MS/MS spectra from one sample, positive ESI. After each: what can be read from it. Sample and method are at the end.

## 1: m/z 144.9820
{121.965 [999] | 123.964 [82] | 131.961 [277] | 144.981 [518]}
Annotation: Likely inorganic or metal-containing ion. Estimated probability 0.80. Observed at 5.5 min.

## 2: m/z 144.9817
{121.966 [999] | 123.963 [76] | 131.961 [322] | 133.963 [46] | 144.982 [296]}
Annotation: Likely inorganic or metal-containing ion. Estimated probability 0.80. Observed at 5.5 min.

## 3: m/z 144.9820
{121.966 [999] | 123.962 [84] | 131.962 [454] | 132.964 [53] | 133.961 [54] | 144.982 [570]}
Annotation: Likely inorganic or metal-containing ion. Estimated probability 0.80. Observed at 5.5 min.

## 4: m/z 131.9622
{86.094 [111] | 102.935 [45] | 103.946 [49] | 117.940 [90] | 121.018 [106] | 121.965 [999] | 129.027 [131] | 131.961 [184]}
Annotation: Likely inorganic or metal-containing ion. A better scan would help confirm this. Estimated probability 0.76. Observed at 5.5 min.

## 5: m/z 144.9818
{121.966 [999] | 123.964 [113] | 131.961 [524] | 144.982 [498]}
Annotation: Likely inorganic or metal-containing ion. Estimated probability 0.80. Observed at 5.5 min.

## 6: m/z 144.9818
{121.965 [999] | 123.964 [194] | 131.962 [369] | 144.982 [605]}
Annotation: Likely inorganic or metal-containing ion. Estimated probability 0.80. Observed at 5.5 min.

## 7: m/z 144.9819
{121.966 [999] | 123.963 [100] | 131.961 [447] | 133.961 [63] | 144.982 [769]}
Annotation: Likely inorganic or metal-containing ion. Estimated probability 0.80. Observed at 5.6 min.

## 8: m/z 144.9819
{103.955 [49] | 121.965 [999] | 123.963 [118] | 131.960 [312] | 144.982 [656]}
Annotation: Likely inorganic or metal-containing ion. Estimated probability 0.80. Observed at 5.6 min.

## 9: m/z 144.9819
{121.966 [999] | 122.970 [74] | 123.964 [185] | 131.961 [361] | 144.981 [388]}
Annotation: Likely inorganic or metal-containing ion. Estimated probability 0.80. Observed at 5.6 min.

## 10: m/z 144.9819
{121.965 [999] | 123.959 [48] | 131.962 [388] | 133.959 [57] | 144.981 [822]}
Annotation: Likely inorganic or metal-containing ion. Estimated probability 0.80. Observed at 5.6 min.

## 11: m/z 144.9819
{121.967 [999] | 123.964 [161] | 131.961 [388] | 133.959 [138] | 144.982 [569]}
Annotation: Likely inorganic or metal-containing ion. Estimated probability 0.80. Observed at 5.6 min.

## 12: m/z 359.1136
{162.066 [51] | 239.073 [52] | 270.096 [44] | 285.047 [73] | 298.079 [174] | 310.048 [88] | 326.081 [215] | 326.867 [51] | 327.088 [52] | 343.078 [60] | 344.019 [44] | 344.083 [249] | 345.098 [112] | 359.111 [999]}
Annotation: Likely formula C19H18O7 ([M+H]+, ion C19H19O7+). Observed at 5.6 min.

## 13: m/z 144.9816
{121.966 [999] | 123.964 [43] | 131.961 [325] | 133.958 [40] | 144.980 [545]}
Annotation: Likely inorganic or metal-containing ion. Estimated probability 0.80. Observed at 5.6 min.

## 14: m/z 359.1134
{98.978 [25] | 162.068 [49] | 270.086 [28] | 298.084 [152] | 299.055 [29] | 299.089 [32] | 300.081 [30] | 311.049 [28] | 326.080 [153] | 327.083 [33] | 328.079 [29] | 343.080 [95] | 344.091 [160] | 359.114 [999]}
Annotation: Likely formula C19H18O7 ([M+H]+, ion C19H19O7+). Observed at 5.6 min.

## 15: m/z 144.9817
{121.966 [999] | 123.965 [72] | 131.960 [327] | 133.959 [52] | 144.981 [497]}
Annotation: Likely inorganic or metal-containing ion. Estimated probability 0.80. Observed at 5.6 min.

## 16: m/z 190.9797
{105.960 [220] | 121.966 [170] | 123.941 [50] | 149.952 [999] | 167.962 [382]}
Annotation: Likely inorganic or metal-containing ion. Estimated probability 0.80. Observed at 5.6 min.

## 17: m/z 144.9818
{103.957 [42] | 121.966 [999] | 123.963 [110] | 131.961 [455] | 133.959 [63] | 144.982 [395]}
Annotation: Likely inorganic or metal-containing ion. Estimated probability 0.80. Observed at 5.6 min.

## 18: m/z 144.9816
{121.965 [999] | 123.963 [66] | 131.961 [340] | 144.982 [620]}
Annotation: Likely inorganic or metal-containing ion. Estimated probability 0.80. Observed at 5.6 min.

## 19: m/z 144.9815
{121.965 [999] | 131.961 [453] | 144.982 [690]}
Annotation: Likely inorganic or metal-containing ion. Estimated probability 0.80. Observed at 5.7 min.

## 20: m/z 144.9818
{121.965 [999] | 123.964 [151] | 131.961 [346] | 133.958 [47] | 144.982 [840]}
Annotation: Likely inorganic or metal-containing ion. Estimated probability 0.80. Observed at 5.7 min.

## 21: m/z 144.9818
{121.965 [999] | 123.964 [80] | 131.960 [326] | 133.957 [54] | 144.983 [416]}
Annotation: Likely inorganic or metal-containing ion. Estimated probability 0.80. Observed at 5.7 min.

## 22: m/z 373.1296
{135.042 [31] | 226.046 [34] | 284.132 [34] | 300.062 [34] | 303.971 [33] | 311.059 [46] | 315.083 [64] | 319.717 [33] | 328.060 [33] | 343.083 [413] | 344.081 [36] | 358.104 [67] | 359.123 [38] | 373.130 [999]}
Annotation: Likely formula C20H20O7 ([M+H]+, ion C20H21O7+). Observed at 5.7 min.

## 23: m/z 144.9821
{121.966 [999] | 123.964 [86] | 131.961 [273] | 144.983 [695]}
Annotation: Likely inorganic or metal-containing ion. Estimated probability 0.80. Observed at 5.7 min.

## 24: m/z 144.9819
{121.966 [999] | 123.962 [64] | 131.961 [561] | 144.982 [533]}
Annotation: Likely inorganic or metal-containing ion. Estimated probability 0.80. Observed at 5.7 min.

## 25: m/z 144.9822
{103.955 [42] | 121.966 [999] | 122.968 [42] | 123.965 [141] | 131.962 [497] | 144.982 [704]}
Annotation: Likely inorganic or metal-containing ion. Estimated probability 0.80. Observed at 5.7 min.

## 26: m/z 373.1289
{183.027 [22] | 193.011 [19] [C9H5O5+] | 271.064 [17] | 283.058 [24] [C16H11O5+ (loss of C4H10O2)] | 300.042 [22] | 315.112 [24] | 328.060 [39] | 332.954 [18] | 343.083 [239] [C18H15O7+ (loss of C2H6)] | 344.087 [77] | 349.892 [18] | 358.105 [33] | 362.267 [17] | 373.130 [999] [precursor]}
Annotation: Tentatively Tangeritin, COc1ccc(-c2cc(=O)c3c(OC)c(OC)c(OC)c(OC)c3o2)cc1 or a related isomer (C20H20O7, [M+H]+). Class: Flavonoids. Estimated probability 0.58. Observed at 5.7 min.
Chance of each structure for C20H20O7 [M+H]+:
- Tangeritin, COc1ccc(-c2cc(=O)c3c(OC)c(OC)c(OC)c(OC)c3o2)cc1, p=0.16
- Auranetin, COc1ccc(-c2oc3c(OC)c(OC)c(OC)cc3c(=O)c2OC)cc1, p=0.06
- Sinensetin, COc1ccc(-c2cc(=O)c3c(OC)c(OC)c(OC)cc3o2)cc1OC, p=0.06
- 3,5,6,7,8-Pentamethoxyflavone, COc1c(OC)c(OC)c2c(=O)c(OC)c(-c3ccccc3)oc2c1OC, p=0.03
- not listed, p=0.69

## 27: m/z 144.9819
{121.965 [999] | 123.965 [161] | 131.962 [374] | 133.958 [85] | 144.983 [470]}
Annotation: Likely inorganic or metal-containing ion. Estimated probability 0.80. Observed at 5.7 min.

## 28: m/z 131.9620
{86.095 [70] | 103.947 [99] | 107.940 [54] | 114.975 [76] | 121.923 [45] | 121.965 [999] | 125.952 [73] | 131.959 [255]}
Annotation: Likely inorganic or metal-containing ion. Estimated probability 0.80. Observed at 5.7 min.

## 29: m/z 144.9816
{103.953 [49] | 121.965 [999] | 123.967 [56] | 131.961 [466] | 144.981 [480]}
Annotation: Likely inorganic or metal-containing ion. Estimated probability 0.80. Observed at 5.7 min.

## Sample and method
Species: Citrus sinensis
Instrument: maXis 4G
Strain: Valencia orange
Extract: ethanol
Material: leaf
Title: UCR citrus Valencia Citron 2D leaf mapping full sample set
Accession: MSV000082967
